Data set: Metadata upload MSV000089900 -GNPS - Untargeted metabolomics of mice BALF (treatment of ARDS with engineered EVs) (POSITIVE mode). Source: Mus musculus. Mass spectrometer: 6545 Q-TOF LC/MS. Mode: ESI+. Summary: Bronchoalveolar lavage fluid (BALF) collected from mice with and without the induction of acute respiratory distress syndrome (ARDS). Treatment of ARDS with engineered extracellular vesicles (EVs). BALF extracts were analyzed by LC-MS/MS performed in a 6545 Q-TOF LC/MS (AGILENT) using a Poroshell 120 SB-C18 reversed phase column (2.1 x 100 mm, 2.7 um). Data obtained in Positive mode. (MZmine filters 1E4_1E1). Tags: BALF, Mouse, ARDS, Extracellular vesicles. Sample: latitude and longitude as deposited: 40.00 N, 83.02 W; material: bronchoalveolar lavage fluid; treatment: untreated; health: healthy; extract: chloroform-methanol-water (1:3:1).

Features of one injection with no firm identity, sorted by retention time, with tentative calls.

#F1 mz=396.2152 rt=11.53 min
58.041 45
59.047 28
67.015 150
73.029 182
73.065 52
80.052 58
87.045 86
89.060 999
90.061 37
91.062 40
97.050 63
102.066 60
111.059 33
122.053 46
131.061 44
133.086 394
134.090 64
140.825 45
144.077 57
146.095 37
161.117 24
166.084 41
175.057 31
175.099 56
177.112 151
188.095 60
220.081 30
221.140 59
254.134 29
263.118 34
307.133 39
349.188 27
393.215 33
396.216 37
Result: Unknown.

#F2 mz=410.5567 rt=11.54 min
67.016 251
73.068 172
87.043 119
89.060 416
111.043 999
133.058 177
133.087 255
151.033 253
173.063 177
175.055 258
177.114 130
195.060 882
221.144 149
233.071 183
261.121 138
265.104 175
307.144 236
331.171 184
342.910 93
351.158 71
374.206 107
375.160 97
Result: No confident match or formula.

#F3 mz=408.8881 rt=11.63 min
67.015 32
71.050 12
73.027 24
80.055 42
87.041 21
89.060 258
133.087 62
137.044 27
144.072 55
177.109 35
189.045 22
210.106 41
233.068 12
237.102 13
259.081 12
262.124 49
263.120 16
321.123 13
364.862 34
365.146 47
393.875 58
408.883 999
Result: No confident match or formula.

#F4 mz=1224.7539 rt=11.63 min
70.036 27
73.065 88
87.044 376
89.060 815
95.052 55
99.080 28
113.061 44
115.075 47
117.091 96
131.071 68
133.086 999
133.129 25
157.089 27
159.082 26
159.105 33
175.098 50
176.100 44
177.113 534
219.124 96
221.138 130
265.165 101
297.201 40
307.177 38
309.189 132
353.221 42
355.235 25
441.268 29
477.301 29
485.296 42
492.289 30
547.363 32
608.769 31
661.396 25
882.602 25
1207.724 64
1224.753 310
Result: C54H114NO28+; most likely C54H110O28 as [M+NH4]+. No structure assigned. Estimated probability 0.72.
Ranked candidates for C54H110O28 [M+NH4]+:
- heptacosaethylene glycol, OCCOCCOCCOCCOCCOCCOCCOCCOCCOCCOCCOCCOCCOCCOCCOCCOCCOCCOCCOCCOCCOCCOCCOCCOCCOCCOCCO, p=0.30
- other, p=0.70

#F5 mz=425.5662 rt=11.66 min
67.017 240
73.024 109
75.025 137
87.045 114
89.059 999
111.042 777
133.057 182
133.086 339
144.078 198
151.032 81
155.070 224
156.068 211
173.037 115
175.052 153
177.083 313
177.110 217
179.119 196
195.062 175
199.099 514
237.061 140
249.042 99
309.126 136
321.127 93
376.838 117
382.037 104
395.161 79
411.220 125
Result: Not annotated.

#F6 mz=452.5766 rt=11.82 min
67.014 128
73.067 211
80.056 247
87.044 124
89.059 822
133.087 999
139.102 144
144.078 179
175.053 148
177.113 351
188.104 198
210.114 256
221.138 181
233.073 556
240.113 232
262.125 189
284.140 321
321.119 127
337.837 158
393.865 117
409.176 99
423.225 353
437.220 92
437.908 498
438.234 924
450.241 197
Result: Unknown.

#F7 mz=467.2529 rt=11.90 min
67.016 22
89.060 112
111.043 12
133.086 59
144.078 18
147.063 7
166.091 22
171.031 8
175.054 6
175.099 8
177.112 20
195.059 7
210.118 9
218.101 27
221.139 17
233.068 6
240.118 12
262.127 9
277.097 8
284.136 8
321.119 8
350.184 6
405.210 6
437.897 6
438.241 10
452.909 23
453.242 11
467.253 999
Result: No confident match or formula.

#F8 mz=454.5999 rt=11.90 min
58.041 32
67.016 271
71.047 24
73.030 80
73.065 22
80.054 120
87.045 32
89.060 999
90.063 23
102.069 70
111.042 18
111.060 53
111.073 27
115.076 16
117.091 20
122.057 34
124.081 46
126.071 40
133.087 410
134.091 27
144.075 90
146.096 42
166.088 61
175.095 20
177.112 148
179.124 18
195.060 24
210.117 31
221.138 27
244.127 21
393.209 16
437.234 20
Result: Unassigned.

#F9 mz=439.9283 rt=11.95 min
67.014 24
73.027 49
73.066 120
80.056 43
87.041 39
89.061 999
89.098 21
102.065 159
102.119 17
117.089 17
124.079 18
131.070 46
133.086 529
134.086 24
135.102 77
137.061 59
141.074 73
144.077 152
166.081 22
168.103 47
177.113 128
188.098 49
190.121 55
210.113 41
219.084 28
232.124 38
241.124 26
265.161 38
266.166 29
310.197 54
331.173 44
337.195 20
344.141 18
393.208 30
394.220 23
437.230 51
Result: No confident match or formula.

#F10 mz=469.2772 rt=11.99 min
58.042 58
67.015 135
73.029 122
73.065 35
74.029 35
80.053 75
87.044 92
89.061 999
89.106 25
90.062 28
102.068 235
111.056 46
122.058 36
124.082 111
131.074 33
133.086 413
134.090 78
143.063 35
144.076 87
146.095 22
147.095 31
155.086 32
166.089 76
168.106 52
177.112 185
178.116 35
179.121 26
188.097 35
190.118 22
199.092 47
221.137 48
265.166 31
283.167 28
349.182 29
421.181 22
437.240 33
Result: Not annotated.

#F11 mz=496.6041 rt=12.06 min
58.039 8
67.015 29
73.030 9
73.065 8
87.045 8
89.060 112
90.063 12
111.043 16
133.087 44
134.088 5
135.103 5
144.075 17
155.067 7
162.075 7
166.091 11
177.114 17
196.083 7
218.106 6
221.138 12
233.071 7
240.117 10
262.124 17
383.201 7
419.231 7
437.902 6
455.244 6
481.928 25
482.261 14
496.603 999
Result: No confident match or formula.

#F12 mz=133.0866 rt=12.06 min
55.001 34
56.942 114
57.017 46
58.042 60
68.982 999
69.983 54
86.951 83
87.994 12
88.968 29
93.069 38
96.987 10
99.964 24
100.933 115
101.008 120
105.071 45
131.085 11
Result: Best ion formula, uncertain: C6H13O3+. A better scan would help confirm this. Much of the strong signal is not assigned to this ion.

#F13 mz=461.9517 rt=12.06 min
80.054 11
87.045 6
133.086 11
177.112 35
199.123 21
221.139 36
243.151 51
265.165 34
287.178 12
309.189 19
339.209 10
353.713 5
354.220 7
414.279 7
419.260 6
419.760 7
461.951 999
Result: Unknown.

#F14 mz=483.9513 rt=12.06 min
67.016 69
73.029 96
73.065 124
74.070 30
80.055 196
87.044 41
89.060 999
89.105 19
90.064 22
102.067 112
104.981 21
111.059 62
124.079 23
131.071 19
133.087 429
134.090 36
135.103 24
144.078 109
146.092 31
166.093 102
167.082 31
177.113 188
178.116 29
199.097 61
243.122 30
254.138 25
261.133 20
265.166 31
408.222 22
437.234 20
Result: No annotation.

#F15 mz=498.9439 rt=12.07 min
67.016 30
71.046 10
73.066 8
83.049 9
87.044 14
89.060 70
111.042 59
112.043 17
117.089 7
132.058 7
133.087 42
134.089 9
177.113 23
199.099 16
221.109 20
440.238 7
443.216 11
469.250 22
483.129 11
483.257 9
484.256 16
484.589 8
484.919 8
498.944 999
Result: No confident match or formula.

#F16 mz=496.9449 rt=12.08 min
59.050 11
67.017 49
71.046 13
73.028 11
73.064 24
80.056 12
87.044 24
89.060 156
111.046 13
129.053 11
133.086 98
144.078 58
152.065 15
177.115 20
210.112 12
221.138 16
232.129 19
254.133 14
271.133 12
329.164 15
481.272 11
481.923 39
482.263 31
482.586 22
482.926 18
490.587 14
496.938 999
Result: Unknown.
